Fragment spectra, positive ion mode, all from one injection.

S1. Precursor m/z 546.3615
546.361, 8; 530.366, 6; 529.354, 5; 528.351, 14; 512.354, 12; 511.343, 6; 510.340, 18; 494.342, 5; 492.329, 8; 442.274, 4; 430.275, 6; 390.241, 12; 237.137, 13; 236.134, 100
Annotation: Mass differences fit H2O to 528.351, 2 H2O to 510.340. No formula scored well. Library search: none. tR 208 s.

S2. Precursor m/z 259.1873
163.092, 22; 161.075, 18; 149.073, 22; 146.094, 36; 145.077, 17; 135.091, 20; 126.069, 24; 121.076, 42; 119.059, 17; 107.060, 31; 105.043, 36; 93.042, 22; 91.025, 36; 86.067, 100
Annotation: Small ions: 135.091 C8H11N2+, 107.060 C6H7N2+. No formula scored well. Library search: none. tR 184 s.

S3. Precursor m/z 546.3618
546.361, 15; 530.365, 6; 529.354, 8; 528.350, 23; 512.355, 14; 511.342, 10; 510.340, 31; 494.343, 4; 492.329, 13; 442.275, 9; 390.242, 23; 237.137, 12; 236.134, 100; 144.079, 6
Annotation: Mass differences fit H2O to 528.350, 2 H2O to 510.340, 3 H2O to 492.329. No formula scored well. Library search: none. tR 210 s.

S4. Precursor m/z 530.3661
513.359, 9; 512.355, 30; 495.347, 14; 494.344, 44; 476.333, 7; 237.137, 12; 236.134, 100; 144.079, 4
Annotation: Mass differences fit H2O to 512.355, 2 H2O to 494.344. No formula scored well. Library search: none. tR 222 s.

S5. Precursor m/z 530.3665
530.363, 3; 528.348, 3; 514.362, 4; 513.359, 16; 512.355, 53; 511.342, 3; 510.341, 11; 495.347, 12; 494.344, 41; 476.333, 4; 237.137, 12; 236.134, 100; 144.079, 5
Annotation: Mass differences fit H2O to 512.355, 2 H2O to 494.344. No formula scored well. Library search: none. tR 232 s.

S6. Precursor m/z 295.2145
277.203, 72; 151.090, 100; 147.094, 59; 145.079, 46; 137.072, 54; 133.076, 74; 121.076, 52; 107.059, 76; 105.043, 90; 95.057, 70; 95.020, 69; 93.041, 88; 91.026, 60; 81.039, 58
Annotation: Mass differences fit H2O to 277.203. Small ions: 133.076 C8H9N2+, 121.076 C7H9N2+. No formula scored well. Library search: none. tR 230 s.

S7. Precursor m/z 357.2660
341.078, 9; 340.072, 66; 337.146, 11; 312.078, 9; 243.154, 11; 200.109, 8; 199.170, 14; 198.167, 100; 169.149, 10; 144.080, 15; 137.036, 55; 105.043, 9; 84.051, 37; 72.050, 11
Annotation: Small ions: 144.080 C10H10N+. No formula scored well. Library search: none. tR 219 s.

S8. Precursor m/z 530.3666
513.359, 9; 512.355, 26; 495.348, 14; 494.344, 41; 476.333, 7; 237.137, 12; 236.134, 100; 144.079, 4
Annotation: Mass differences fit H2O to 512.355, 2 H2O to 494.344. No formula scored well. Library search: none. tR 220 s.

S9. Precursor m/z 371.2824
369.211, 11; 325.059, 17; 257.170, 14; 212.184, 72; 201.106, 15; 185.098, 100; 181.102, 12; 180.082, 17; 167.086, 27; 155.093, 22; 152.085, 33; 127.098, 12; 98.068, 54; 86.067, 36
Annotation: Small ions: 127.098 C5H11N4+. No formula scored well. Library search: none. tR 226 s.

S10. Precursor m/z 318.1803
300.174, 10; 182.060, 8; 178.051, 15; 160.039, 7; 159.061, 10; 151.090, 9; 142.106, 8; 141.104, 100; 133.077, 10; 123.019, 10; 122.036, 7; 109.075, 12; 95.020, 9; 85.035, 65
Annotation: Small ions: 123.019 C5H3N2O2+. No formula scored well. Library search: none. tR 193 s.

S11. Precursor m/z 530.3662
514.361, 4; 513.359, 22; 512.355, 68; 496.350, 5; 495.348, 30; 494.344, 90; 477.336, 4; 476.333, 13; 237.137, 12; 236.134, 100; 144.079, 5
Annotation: Mass differences fit H2O to 512.355, 2 H2O to 494.344, 3 H2O to 476.333. No formula scored well. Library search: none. tR 224 s.

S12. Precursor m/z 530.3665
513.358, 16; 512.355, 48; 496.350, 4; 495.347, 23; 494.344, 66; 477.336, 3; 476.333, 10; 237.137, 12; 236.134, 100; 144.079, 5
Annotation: Mass differences fit H2O to 512.355, 2 H2O to 494.344, 3 H2O to 476.333. No formula scored well. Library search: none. tR 225 s.

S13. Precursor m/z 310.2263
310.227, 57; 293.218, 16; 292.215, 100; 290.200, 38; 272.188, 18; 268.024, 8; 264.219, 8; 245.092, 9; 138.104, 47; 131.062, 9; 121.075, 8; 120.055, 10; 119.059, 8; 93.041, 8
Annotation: Mass differences fit H2O to 292.215. Small ions: 120.055 C6H6N3+. No formula scored well. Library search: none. tR 207 s.

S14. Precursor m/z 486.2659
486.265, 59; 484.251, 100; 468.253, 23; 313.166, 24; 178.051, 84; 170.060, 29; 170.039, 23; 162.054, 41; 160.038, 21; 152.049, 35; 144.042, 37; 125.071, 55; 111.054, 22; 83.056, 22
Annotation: Mass differences fit H2O to 468.253. Small ions: 125.071 C6H9N2O+. No formula scored well. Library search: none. tR 229 s.

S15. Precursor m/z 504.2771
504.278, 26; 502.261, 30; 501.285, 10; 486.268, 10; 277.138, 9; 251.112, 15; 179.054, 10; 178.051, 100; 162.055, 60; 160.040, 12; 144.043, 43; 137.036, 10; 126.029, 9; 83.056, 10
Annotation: No formula scored well. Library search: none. tR 216 s.

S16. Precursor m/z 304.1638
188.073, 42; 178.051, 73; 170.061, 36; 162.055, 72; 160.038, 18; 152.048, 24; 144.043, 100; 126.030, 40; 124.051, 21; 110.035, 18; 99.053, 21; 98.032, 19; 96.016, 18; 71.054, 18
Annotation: Small ions: 110.035 C4H4N3O+. No formula scored well. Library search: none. tR 174 s.

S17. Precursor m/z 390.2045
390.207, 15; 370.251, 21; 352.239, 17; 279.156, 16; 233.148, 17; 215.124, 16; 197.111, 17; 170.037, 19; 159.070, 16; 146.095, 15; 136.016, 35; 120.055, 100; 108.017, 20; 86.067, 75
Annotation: Small ions: 120.055 C6H6N3+. No formula scored well. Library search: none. tR 187 s.

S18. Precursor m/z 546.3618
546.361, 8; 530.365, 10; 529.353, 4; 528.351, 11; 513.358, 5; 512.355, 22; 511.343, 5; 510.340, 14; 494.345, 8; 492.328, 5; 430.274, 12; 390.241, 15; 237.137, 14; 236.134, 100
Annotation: Mass differences fit H2O to 528.351, 2 H2O to 510.340. No formula scored well. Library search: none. tR 209 s.

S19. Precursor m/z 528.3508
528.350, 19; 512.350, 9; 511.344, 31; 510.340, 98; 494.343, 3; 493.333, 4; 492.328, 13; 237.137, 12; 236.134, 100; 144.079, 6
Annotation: Mass differences fit H2O to 510.340, 2 H2O to 492.328. No formula scored well. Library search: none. tR 230 s.

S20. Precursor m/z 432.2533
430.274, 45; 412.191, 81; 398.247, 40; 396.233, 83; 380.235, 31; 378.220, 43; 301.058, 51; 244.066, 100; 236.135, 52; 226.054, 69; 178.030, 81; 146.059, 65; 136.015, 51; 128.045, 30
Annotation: Mass differences fit 3 H2O to 378.220. No formula scored well. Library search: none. tR 210 s.

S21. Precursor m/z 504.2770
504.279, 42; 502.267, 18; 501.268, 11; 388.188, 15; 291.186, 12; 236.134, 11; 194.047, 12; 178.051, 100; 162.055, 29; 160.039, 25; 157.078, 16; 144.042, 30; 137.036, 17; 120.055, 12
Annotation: Small ions: 120.055 C6H6N3+. No formula scored well. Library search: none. tR 214 s.

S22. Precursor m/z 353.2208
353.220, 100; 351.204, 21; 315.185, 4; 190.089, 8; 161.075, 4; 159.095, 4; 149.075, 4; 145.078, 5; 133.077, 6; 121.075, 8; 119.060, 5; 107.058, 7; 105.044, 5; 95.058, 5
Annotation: Best ion formula, uncertain: C20H30N2NaO2+. This scan alone may not settle the call. tR 230 s.

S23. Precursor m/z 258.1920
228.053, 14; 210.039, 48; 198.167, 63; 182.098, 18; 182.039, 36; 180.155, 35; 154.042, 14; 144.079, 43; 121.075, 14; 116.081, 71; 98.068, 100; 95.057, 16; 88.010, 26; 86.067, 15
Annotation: Small ions: 121.075 C7H9N2+, 116.081 C4H10N3O+. No formula scored well. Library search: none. tR 193 s.

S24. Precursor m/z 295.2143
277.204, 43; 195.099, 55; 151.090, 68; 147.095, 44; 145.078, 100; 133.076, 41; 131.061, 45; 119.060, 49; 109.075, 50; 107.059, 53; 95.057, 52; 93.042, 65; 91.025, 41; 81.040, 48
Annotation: Mass differences fit H2O to 277.204. Small ions: 133.076 C8H9N2+, 119.060 C7H7N2+. No formula scored well. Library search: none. tR 228 s.

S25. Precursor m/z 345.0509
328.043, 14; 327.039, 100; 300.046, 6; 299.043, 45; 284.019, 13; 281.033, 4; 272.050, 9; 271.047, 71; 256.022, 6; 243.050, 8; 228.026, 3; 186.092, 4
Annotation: Mass differences fit H2O to 327.039. Ranked ion formulas (unconfirmed): C11H13N4O7S+ (score 0.36, explains 71%); C13H14ClN2O7+ (score 0.09, explains 73%). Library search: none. tR 211 s.

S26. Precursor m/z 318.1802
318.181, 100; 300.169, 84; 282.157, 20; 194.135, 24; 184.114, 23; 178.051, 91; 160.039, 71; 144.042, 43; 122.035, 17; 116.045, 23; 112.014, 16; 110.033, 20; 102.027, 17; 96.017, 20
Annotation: Mass differences fit H2O to 300.169. No formula scored well. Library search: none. tR 199 s.

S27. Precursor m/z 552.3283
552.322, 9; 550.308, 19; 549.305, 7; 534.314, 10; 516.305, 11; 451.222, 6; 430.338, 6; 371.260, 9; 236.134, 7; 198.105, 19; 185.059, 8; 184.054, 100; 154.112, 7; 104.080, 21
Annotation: Mass differences fit H2O to 534.314, 2 H2O to 516.305. No formula scored well. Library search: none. tR 218 s.

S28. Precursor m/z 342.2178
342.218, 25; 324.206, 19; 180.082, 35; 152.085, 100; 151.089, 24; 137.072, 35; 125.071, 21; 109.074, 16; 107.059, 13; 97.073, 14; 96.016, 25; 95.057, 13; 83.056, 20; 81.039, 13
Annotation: Mass differences fit H2O to 324.206. No formula scored well. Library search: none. tR 223 s.

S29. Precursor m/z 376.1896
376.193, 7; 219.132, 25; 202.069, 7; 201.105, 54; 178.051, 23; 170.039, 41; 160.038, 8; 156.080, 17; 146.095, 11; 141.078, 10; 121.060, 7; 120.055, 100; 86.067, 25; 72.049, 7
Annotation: Small ions: 156.080 C11H10N+, 120.055 C6H6N3+. No formula scored well. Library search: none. tR 185 s.

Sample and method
Source: Cortinarius bolderensis
Instrument: impact HD
Sample: material: mushroom fruiting body tissue; setting: wild collected, mushroom festival, rural; extract: methanol
Title: Mount Pisgah Mushrooms 2019 Samples
